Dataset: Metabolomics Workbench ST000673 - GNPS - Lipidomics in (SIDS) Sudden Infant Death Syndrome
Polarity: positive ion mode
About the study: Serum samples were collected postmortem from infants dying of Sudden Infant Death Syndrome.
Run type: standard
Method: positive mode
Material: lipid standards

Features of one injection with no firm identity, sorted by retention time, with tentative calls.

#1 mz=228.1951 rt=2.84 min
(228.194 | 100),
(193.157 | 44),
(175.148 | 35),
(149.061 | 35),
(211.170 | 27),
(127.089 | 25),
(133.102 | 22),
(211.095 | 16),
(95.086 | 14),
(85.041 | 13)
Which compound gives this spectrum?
Precursor loses NH3 to 211.170, H2O + NH3 to 193.157. Fragments with one fitting formula: 95.086 C7H11+. Formula: undetermined. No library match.

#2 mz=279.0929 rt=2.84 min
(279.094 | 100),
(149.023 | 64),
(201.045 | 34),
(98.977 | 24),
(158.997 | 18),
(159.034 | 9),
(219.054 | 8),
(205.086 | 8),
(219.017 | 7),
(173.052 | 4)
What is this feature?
Ion formula C18H16OP+; adduct and structure open.

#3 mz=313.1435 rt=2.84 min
(149.023 | 100) [C8H5O3+],
(91.055 | 75) [C7H7+],
(313.145 | 48) [C19H21O4+ precursor],
(205.086 | 34) [C12H13O3+],
(271.938 | 11),
(239.065 | 4),
(183.107 | 3),
(121.031 | 3),
(170.088 | 3),
(65.038 | 2)
Identity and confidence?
Likely Benzyl butyl phthalate, CCCCOC(=O)c1ccccc1C(=O)OCc1ccccc1 or a close isomer (C19H20O4, [M+H]+). Class: Benzene and substituted derivatives. Confidence 0.81.
Possible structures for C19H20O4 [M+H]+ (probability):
Benzyl butyl phthalate, CCCCOC(=O)c1ccccc1C(=O)OCc1ccccc1 (0.45)
none of these (0.55)

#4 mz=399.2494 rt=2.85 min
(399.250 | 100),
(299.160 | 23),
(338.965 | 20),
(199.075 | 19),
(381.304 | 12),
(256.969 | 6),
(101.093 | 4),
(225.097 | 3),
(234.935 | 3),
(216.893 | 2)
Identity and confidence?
Tri(butoxyethyl)phosphate, CCCCOCCOP(=O)(OCCOCCCC)OCCOCCCC or a close isomer (C18H39O7P, [M+H]+).

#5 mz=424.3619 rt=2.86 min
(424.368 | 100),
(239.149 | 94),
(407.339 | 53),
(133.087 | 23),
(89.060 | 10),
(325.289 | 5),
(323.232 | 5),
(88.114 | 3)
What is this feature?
Fragments with one fitting formula: 133.087 C6H13O3+, 89.060 C4H9O2+. Formula: undetermined. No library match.

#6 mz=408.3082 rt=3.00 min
(149.023 | 100) [C8H5O3+],
(408.308 | 90) [C24H42NO4+ precursor],
(391.284 | 65) [C24H39O4+],
(250.177 | 63),
(221.174 | 43) [C11H25O4+],
(266.172 | 25),
(406.291 | 16),
(167.033 | 15) [C8H7O4+],
(362.303 | 15) [C23H40NO2+],
(279.160 | 13) [C16H23O4+]
What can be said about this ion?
Likely formula C24H38O4 ([M+NH4]+, ion C24H42NO4+). Confidence 0.84.
Possible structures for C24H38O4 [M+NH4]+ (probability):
Bis(2-ethylhexyl) terephthalate, CCCCC(CC)COC(=O)c1ccc(C(=O)OCC(CC)CCCC)cc1 (0.30)
bis(2-ethylhexyl) benzene-1,3-dicarboxylate, CCCCC(CC)COC(=O)c1cccc(C(=O)OCC(CC)CCCC)c1 (0.09)
dioctyl benzene-1,4-dicarboxylate, CCCCCCCCOC(=O)c1ccc(C(=O)OCCCCCCCC)cc1 (0.06)
bis(6-methylheptyl) benzene-1,3-dicarboxylate, CC(C)CCCCCOC(=O)c1cccc(C(=O)OCCCCCC(C)C)c1 (0.04)
dioctyl benzene-1,3-dicarboxylate, CCCCCCCCOC(=O)c1cccc(C(=O)OCCCCCCCC)c1 (0.04)
none of these (0.47)

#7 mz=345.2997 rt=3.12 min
(327.290 | 100) [C20H39O3+],
(345.300 | 32) [C20H41O4+ precursor],
(328.082 | 26),
(253.252 | 24) [C17H33O+],
(271.264 | 6) [C17H35O2+],
(95.086 | 5) [C7H11+],
(57.074 | 5),
(71.087 | 4),
(262.979 | 3),
(328.010 | 3)
Identity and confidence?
Likely formula C20H40O4 ([M+H]+, ion C20H41O4+). A better scan would help confirm this. Confidence 0.80.

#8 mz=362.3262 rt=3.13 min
(327.290 | 100) [C20H39O3+],
(345.300 | 63) [C20H41O4+],
(253.253 | 22) [C17H33O+],
(362.327 | 17) [C20H44NO4+ precursor],
(271.263 | 5) [C17H35O2+],
(57.072 | 4),
(95.087 | 3),
(71.087 | 3),
(109.102 | 2),
(85.102 | 2)
Which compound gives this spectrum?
Probably MG 17:0, C20H40O4, as [M+NH4]+. Confidence 0.83.

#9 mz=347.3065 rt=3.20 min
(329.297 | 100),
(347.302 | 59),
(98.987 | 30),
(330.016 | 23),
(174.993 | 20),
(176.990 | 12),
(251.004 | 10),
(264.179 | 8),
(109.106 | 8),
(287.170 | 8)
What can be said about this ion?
Tentatively didecylphosphinic acid, CCCCCCCCCCP(=O)(O)CCCCCCCCCC or a related isomer (C20H43O2P, [M+H]+). A better scan would help confirm this. Confidence 0.52.
Possible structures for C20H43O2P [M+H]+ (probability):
didecylphosphinic acid, CCCCCCCCCCP(=O)(O)CCCCCCCCCC (0.52)
none of these (0.48)

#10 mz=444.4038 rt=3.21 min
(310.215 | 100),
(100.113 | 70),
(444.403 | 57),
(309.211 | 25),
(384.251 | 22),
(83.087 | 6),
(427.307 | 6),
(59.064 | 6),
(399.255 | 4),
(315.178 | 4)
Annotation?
Tentative composition C26H54NO4+. This spectrum alone may not be enough to confirm it.

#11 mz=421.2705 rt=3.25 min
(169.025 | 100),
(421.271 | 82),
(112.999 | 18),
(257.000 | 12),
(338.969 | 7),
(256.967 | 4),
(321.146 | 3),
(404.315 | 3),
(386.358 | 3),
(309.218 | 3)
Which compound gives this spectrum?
Formula candidates: C21H42O6P+, score 0.28. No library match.

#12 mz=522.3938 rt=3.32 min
(522.393 | 100) [C27H57NO6P+ precursor],
(102.128 | 65) [C6H16N+],
(132.138 | 23) [C7H18NO+],
(88.112 | 4) [C5H14N+],
(100.116 | 3),
(505.473 | 2),
(481.214 | 2),
(60.086 | 2),
(311.295 | 2),
(101.107 | 2)
Identity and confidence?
Tentative composition C27H57NO6P+. Confidence 0.60.

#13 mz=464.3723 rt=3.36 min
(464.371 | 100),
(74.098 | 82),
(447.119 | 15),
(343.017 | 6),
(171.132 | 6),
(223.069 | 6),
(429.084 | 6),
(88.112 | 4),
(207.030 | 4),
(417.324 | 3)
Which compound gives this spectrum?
Tentative composition C28H50NO4+. A better scan would help confirm this.

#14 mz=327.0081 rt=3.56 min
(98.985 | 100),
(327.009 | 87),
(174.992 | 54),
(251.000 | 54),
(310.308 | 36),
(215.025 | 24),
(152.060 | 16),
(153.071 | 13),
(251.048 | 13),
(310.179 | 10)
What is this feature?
Tentative composition C9H19Cl3O4P+. A better scan would help confirm this.

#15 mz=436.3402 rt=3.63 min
(436.343 | 100) [C26H46NO4+ precursor],
(149.022 | 45) [C8H5O3+],
(391.284 | 40) [C24H39O4+],
(419.317 | 24) [C26H43O4+],
(167.034 | 12) [C8H7O4+],
(279.168 | 5),
(293.172 | 5),
(88.113 | 4),
(419.227 | 4),
(419.371 | 4)
Identity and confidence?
Likely formula C26H42O4 ([M+NH4]+, ion C26H46NO4+). A better scan would help confirm this. Confidence 0.88.
